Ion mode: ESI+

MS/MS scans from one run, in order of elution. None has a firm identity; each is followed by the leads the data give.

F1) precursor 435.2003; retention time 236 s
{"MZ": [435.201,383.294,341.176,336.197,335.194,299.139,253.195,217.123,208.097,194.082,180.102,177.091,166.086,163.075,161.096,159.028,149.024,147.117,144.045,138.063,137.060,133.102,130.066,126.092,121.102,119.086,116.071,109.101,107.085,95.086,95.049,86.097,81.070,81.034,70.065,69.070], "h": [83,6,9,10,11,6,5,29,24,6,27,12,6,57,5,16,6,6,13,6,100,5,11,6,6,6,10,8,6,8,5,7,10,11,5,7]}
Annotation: C22H28N4NaO4+; most likely C22H28N4O4 as [M+Na]+. No structure assigned. This ion alone may not settle the call.
Annotated peaks: 69.070 C5H9+; 70.065 C4H8N+; 81.034 C5H5O+; 81.070 C6H9+; 86.097 C5H12N+; 95.049 C6H7O+; 95.086 C7H11+; 107.085 C8H11+; 109.101 C8H13+; 116.071 C5H10NO2+; 119.086 C9H11+; 121.102 C9H13+; 126.092 C7H12NO+; 130.066 C9H8N+; 133.102 C10H13+; 137.060 C8H9O2+; 144.045 C9H6NO+; 147.117 C11H15+; 149.024 C8H5O3+; 159.028 C5H4N4NaO+; 161.096 C11H13O+; 163.075 C10H11O2+; 166.086 C9H12NO2+; 177.091 C11H13O2+; 180.102 C10H14NO2+; 194.082 C10H12NO3+; 208.097 C11H14NO3+; 217.123 C14H17O2+; 253.195 C19H25+ (C3H3N4NaO4 lost); 299.139 C17H19N2O3+ (C5H9N2NaO lost); 435.201 C22H28N4NaO4+ precursor

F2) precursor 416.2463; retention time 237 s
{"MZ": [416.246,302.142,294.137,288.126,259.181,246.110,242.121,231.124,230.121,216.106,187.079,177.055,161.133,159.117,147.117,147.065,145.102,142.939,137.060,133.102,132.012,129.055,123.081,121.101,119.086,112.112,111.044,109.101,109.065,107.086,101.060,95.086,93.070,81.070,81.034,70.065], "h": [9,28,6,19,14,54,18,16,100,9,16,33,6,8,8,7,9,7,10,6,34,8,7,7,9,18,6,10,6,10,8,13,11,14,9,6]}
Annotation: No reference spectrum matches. No confident formula. Low-mass fragments fit 161.133 C12H17+, 159.117 C12H15+, 147.117 C11H15+, 147.065 C6H11O4+, 145.102 C11H13+, 137.060 C8H9O2+, 133.102 C10H13+, 129.055 C6H9O3+, 123.081 C8H11O+, 121.101 C9H13+, 119.086 C9H11+, 112.112 C7H14N+, 111.044 C6H7O2+, 109.101 C8H13+, 109.065 C7H9O+, 107.086 C8H11+, 101.060 C5H9O2+, 95.086 C7H11+, 93.070 C7H9+, 81.070 C6H9+, 81.034 C5H5O+, 70.065 C4H8N+.

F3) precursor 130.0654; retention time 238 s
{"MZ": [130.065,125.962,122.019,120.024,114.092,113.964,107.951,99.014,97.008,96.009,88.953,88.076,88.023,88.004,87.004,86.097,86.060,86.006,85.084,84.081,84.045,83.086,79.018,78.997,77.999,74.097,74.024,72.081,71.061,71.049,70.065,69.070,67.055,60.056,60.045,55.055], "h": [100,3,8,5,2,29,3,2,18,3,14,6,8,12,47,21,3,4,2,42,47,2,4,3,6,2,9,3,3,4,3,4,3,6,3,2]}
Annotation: Ion formula probably C9H8N+. This spectrum alone may not be enough to confirm it. Much of the strong signal is not assigned to this ion.
